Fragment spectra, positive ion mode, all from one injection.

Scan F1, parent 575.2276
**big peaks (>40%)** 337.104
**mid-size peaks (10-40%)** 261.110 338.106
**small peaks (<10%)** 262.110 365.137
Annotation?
Tentative composition C31H36NaO9+. Estimated probability 0.60. Eluted at 202 s.

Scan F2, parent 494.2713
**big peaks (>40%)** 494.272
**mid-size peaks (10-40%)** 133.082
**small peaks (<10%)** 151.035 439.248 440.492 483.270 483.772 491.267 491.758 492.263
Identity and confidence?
Tentative composition C26H40NO8+. Another ion of the same compound would help confirm this. Eluted at 174 s.

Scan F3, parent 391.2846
**big peaks (>40%)** 355.264 [C24H35O2+ (loss of 2 H2O)]
**mid-size peaks (10-40%)** 337.251 [C24H33O+ (loss of 3 H2O)] 356.266 373.273 [C24H37O3+ (loss of H2O)]
**small peaks (<10%)** 133.096 187.149 [C14H19+] 193.121 [C12H17O2+] 241.193 [C18H25+] 289.207 319.242 [C24H31+ (loss of H8O4)]
Annotation?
Ion C24H39O4+, likely [M+H]+ of C24H38O4; structure open. Estimated probability 0.72. Eluted at 199 s.

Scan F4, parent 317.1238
**big peaks (>40%)** 149.059 [C9H9O2+]
**mid-size peaks (10-40%)** 150.056 198.091 209.077
**small peaks (<10%)** 151.069 173.122 194.056 252.085 254.143 317.125 [C14H21O8+ precursor]
Annotation?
Ion C14H21O8+, likely [M+H]+ of C14H20O8; structure open. This scan alone may not settle the call. Estimated probability 0.92. Eluted at 138 s.

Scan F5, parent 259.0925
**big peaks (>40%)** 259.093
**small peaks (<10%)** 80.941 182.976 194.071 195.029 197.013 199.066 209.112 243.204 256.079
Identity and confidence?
Tentative composition C13H16NaO4+. This scan alone may not settle the call. Eluted at 209 s.

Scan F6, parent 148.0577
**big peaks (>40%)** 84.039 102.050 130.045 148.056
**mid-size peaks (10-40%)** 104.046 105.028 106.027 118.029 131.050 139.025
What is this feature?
Tentative composition C3H11NNaO4+. Another ion of the same compound would help confirm this. Eluted at 16 s.

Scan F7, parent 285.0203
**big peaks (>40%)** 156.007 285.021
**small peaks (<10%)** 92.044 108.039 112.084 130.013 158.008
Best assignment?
Tentatively Sulfachloropyridazine, Nc1ccc(S(=O)(=O)Nc2ccc(Cl)nn2)cc1 (C10H9ClN4O2S, [M+H]+). Estimated probability 0.62. Eluted at 157 s.
Ranked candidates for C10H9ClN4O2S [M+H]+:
  Sulfachloropyridazine, Nc1ccc(S(=O)(=O)Nc2ccc(Cl)nn2)cc1, p=0.62
  none of these, p=0.38

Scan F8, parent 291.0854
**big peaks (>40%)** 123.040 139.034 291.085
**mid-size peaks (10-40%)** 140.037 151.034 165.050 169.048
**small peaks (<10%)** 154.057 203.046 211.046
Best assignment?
The ion is C15H15O6+. This scan alone may not settle the call. Much of the strong signal is not assigned to this ion. Eluted at 127 s.

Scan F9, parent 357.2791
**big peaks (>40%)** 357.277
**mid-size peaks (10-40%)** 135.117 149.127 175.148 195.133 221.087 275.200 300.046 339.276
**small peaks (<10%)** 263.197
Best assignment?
Tentative composition C24H37O2+. Eluted at 218 s.

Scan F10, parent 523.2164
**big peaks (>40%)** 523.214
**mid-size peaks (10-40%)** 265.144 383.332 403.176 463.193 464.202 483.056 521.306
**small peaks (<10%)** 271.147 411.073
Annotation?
Tentative composition C24H36NaO11+. This scan alone may not settle the call. Eluted at 216 s.

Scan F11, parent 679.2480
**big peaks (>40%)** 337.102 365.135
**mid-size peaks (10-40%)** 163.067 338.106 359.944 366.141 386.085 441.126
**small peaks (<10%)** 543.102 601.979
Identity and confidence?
Unknown. Eluted at 29 s.

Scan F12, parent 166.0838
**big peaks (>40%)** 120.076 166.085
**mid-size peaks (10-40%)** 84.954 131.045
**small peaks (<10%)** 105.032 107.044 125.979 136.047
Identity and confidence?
Candidate ion formulas, none certain: C4H12N3O4+ (score 0.12, explains 59%). Eluted at 37 s.

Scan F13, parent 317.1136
**big peaks (>40%)** 149.057 [C7H10NaO2+]
**mid-size peaks (10-40%)** 107.044 150.058
**small peaks (<10%)** 161.045 174.007 185.040 194.039 283.157 291.036 317.112 [C19H18NaO3+ precursor]
Annotation?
Ion C19H18NaO3+, likely [M+Na]+ of C19H18O3; structure open. Another ion of the same compound would help confirm this. Estimated probability 0.79. Eluted at 182 s.

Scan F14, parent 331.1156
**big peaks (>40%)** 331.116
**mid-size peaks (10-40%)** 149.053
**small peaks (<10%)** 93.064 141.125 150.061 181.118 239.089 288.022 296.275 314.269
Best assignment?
Tentative composition C16H20NaO6+. This scan alone may not settle the call. Eluted at 210 s.

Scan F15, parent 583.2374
**big peaks (>40%)** 583.236 [C26H40NaO13+ precursor]
**mid-size peaks (10-40%)** 239.068 523.177 [C23H32NaO12+ (loss of C3H8O)] 523.215 524.218
**small peaks (<10%)** 189.103 201.130 463.176 508.046 581.380
What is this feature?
Tentative composition C26H40NaO13+. This scan alone may not settle the call. Estimated probability 0.77. Eluted at 218 s.

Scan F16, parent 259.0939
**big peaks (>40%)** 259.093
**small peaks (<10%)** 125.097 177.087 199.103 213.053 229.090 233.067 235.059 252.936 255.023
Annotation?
Tentative composition C13H16NaO4+. This scan alone may not settle the call. Eluted at 209 s.

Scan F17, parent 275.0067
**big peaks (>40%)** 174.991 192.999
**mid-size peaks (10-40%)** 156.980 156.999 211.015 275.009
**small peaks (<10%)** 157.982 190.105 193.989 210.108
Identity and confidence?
Reads as metal adduct ion. This scan alone may not settle the call. Estimated probability 0.71. Eluted at 22 s.

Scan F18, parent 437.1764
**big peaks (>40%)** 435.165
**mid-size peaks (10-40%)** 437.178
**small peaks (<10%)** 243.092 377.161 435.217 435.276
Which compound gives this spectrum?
Ion C20H30NaO9+, likely [M+Na]+ of C20H30O9; structure open. Eluted at 207 s.

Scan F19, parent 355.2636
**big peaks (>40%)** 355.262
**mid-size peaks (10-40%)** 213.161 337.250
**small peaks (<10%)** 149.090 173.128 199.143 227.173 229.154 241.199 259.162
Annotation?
Tentative composition C24H35O2+. May be an in-source fragment. Eluted at 198 s.

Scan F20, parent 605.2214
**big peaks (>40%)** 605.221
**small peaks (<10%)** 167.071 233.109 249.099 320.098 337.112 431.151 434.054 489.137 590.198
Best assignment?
Tentative composition C28H38NaO13+. This scan alone may not settle the call. Eluted at 152 s.

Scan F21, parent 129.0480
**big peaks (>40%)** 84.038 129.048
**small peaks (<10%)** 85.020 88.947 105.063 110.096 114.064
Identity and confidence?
Unassigned. Eluted at 20 s.

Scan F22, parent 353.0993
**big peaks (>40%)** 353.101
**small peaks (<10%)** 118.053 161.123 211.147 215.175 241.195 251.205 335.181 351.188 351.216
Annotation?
Tentative composition C18H18NaO6+. Another ion of the same compound would help confirm this. Eluted at 220 s.

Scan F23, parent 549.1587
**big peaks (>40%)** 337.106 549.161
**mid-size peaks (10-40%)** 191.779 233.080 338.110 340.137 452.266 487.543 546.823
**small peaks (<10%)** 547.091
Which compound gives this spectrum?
Tentative composition C24H30NaO13+. Another ion of the same compound would help confirm this. Eluted at 173 s.

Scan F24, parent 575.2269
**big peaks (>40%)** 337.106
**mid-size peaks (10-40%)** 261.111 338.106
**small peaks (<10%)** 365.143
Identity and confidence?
Tentative composition C31H36NaO9+. Estimated probability 0.60. Eluted at 200 s.

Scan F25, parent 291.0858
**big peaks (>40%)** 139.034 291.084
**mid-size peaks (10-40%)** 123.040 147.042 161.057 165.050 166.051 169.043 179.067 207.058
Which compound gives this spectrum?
The ion is C15H15O6+. This scan alone may not settle the call. Much of the strong signal is not assigned to this ion. Eluted at 126 s.

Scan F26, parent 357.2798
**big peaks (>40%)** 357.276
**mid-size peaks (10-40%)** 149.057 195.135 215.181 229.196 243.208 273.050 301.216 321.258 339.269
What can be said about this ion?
The ion is C24H37O2+. This scan alone may not settle the call. Eluted at 217 s.

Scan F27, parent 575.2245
**big peaks (>40%)** 337.105
**mid-size peaks (10-40%)** 261.108 [C13H18NaO4+] 338.109
**small peaks (<10%)** 262.110
Best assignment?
Tentative composition C31H36NaO9+. Estimated probability 0.60. Eluted at 203 s.

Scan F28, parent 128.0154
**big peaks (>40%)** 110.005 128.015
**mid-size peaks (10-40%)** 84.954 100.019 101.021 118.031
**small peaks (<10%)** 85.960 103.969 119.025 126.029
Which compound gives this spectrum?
Tentatively Pyrithione, On1ccccc1=S (C5H5NOS, [M+H]+). Eluted at 13 s.

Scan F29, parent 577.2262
**big peaks (>40%)** 577.226
**mid-size peaks (10-40%)** 267.153 [C13H24NaO4+]
**small peaks (<10%)** 117.110 265.136 307.149 337.107 [C11H22NaO10+] 338.114 365.137 433.150 [C22H25O9+] 574.204
Annotation?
Ion C27H38NaO12+, likely [M+Na]+ of C27H38O12; structure open. Another ion of the same compound would help confirm this. Estimated probability 0.79. Eluted at 163 s.

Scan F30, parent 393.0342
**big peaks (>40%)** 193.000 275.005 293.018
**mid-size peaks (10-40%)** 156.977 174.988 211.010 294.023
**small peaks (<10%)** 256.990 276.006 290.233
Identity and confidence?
Reads as metal adduct ion. Estimated probability 0.52. Eluted at 22 s.

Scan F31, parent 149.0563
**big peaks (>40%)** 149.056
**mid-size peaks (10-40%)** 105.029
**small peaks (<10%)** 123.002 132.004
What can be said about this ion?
Tentative composition C7H10NaO2+. This scan alone may not settle the call. Eluted at 65 s.

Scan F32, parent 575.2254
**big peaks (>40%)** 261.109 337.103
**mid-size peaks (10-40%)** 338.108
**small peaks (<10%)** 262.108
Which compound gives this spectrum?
Tentative composition C31H36NaO9+. Estimated probability 0.60. Eluted at 204 s.

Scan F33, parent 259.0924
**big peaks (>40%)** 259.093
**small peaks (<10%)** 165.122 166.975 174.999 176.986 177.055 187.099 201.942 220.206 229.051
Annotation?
Tentative composition C13H16NaO4+. This scan alone may not settle the call. Eluted at 212 s.

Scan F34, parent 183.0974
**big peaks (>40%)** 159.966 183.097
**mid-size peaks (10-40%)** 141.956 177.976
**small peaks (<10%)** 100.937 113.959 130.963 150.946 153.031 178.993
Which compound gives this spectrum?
Reads as inorganic or metal-containing ion. This scan alone may not settle the call. Estimated probability 0.78. Eluted at 86 s.

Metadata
Organism: Homo sapiens
Acquired on: maXis
Study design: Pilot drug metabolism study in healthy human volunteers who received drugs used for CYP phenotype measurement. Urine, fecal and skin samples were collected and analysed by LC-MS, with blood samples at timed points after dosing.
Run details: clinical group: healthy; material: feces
Dataset: DrugMetabolism
Repository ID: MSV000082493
